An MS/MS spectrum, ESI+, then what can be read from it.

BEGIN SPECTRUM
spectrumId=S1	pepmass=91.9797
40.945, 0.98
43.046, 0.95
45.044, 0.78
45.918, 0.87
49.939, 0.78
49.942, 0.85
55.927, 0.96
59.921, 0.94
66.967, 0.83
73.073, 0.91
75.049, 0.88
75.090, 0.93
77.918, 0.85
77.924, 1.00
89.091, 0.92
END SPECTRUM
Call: Likely inorganic or metal-containing ion. Eluted at 8.5 min. Energy setting: 50.

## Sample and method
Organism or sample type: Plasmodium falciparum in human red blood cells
Mass spectrometer: Thermo Orbitrap Exploris 240
Time: 12 h
Strain: PfD7-GFP
Health: infected
Dose: 41 µM
Material: red blood cells
Sample: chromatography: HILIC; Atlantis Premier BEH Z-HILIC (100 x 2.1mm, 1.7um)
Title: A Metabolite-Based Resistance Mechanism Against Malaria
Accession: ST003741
